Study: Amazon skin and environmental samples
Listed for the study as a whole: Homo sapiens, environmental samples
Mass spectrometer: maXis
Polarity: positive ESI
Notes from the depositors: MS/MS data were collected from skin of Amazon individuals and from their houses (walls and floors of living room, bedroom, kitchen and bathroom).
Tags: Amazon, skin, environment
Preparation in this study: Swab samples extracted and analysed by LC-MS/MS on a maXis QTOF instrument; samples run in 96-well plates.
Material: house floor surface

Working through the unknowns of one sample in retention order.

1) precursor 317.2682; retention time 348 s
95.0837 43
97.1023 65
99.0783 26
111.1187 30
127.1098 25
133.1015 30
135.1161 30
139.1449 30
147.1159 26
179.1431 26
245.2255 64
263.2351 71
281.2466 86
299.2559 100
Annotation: Ion formula C18H37O4+; adduct and structure open.

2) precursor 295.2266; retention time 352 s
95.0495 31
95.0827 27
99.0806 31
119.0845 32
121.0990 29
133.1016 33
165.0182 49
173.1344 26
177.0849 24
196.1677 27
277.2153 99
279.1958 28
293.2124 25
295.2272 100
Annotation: Ion formula C18H31O3+; adduct and structure open.

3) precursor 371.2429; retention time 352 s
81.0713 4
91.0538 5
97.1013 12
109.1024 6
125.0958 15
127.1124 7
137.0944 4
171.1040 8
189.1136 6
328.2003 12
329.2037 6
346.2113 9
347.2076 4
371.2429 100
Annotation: Ion formula probably C20H35O6+. A better scan would help confirm this.

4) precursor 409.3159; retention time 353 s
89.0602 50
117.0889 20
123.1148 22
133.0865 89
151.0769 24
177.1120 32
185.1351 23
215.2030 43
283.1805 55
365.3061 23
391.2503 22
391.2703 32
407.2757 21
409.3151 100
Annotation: Ion formula probably C21H45O7+. Much of the strong signal is not assigned to this ion.

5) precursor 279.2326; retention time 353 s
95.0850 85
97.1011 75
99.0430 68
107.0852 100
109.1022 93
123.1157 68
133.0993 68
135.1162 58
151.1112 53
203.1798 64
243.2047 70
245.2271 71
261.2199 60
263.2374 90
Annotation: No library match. No formula scored well. By mass alone: 135.1162 C10H15+, 109.1022 C8H13+, 107.0852 C8H11+, 97.1011 C7H13+, 95.0850 C7H11+.

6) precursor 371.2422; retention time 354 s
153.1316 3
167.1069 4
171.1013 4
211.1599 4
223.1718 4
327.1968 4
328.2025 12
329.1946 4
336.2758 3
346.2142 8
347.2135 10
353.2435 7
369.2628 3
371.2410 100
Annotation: Ion formula probably C20H35O6+. A better scan would help confirm this.

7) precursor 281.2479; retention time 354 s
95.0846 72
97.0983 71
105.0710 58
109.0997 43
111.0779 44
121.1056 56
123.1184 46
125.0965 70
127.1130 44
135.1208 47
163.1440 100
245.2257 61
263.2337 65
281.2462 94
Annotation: Ion formula C18H33O2+; adduct and structure open. A better scan would help confirm this. Much of the strong signal is not assigned to this ion.

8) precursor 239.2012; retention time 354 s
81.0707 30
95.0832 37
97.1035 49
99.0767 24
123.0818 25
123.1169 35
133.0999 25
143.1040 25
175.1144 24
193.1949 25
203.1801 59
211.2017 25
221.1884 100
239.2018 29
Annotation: Ion formula C15H27O2+; adduct and structure open. Much of the strong signal is not assigned to this ion.

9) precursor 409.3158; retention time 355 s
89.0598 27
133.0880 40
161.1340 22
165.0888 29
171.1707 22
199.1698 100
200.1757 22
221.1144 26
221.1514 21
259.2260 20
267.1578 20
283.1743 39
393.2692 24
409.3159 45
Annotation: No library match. No formula scored well. By mass alone: 89.0598 C4H9O2+. Often a marker: 89.0598 (polyethylene glycol unit); isomers are possible.

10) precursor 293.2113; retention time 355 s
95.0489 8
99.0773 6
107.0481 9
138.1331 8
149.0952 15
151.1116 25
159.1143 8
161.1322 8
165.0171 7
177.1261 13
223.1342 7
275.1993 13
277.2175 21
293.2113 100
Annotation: Ion formula C18H29O3+; adduct and structure open.

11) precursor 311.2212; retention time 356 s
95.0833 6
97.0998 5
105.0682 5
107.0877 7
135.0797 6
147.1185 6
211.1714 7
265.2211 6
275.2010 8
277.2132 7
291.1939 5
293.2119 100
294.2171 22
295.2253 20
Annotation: Ion formula C18H31O4+; adduct and structure open. A better scan would help confirm this.
Assigned peaks: 135.0797 C9H11O+; 275.2010 C18H27O2+ (2 H2O lost); 293.2119 C18H29O3+ (H2O lost)

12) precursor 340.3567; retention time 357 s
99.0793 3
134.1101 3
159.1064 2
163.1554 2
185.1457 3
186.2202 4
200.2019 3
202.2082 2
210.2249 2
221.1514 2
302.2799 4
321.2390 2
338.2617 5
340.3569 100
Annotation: Ion formula probably C22H46NO+. A better scan would help confirm this.

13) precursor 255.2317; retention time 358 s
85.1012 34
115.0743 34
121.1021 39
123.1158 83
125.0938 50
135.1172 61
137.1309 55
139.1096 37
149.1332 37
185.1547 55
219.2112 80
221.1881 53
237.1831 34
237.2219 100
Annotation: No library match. Candidate ion formulas, none certain: C16H31O2+ (score 0.93, explains 62%). Assuming C16H31O2+: peaks explained: 237.2219 C16H29O+, 219.2112 C16H27+, 185.1547 C11H21O2+, 135.1172 C10H15+, 123.1158 C9H15+, 121.1021 C9H13+, 115.0743 C6H11O2+, 85.1012 C6H13+. Mass differences fit H2O to 237.2219, 2 H2O to 219.2112.

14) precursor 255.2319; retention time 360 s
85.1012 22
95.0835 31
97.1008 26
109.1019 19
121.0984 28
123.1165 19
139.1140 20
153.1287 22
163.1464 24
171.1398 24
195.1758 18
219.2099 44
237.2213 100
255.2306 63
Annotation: Ion formula C16H31O2+; adduct and structure open.

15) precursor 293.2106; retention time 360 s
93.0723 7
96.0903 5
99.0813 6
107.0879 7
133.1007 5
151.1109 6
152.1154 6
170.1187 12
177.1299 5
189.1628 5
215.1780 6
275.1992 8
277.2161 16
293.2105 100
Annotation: Ion formula probably C18H29O3+.

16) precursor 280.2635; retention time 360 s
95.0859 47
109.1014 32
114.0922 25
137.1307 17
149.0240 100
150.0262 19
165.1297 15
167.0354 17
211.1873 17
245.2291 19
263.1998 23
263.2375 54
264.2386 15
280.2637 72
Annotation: Ion formula probably C18H34NO+.

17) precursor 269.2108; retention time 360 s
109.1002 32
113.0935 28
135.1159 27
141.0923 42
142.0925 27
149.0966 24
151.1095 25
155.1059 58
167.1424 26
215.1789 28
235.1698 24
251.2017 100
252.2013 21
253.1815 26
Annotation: Ion formula C16H29O3+; adduct and structure open.

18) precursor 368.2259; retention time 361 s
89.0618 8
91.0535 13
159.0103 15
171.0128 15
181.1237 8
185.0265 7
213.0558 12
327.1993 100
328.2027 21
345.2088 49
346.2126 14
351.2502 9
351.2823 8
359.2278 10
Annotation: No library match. No formula scored well. By mass alone: 91.0535 C7H7+.

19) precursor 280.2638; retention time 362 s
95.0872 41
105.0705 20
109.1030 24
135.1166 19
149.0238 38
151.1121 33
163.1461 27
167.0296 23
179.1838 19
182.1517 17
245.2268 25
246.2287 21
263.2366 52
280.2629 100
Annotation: Tentatively the lipid FA 18:2 amide (C18H33NO, [M+H]+). Much of the strong signal is not assigned to this ion.

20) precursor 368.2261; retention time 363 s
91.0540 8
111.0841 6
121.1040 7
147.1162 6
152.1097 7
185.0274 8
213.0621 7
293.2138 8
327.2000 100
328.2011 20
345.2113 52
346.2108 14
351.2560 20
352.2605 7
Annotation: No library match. No formula scored well. By mass alone: 147.1162 C11H15+, 91.0540 C7H7+.

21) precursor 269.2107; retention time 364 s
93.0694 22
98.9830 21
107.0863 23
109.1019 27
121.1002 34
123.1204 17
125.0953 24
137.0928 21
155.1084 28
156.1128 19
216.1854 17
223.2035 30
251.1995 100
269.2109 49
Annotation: Ion formula C16H29O3+; adduct and structure open.

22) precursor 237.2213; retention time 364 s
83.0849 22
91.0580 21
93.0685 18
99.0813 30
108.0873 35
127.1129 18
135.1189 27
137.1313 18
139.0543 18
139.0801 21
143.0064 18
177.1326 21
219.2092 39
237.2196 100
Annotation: Ion formula C16H29O+; adduct and structure open. Much of the strong signal is not assigned to this ion.

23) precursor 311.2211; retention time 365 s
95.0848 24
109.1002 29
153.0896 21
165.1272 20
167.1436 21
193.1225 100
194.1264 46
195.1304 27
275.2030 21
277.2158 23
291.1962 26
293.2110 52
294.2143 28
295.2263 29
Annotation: Ion formula probably C18H31O4+.

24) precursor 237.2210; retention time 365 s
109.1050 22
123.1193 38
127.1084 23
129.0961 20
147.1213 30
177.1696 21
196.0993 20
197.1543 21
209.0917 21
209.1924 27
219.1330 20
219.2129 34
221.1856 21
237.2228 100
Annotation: Ion formula probably C16H29O+. Much of the strong signal is not assigned to this ion.

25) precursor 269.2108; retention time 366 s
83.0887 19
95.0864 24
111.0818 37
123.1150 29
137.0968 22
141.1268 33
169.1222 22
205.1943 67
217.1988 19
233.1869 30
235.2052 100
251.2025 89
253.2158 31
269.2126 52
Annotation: Ion formula C16H29O3+; adduct and structure open.

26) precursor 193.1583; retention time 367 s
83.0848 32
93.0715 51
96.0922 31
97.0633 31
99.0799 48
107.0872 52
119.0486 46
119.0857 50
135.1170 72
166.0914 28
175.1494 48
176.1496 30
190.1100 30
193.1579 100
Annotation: Ion formula C13H21O+; adduct and structure open. A better scan would help confirm this.

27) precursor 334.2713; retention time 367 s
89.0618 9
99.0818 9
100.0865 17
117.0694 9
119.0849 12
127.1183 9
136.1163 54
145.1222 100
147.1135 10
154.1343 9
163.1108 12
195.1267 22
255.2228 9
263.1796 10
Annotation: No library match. No formula scored well. By mass alone: 119.0849 C9H11+, 117.0694 C9H9+, 100.0865 C4H10N3+.

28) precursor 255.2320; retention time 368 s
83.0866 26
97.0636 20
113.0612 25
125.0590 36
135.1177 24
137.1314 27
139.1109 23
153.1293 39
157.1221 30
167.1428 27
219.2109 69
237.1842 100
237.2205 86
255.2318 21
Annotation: Ion formula C16H31O2+; adduct and structure open.

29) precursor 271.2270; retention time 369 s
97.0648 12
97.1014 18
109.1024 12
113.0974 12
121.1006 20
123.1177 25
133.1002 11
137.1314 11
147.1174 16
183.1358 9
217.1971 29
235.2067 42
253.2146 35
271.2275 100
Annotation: C16H31O3+; most likely C16H30O3 as [M+H]+. No structure assigned.
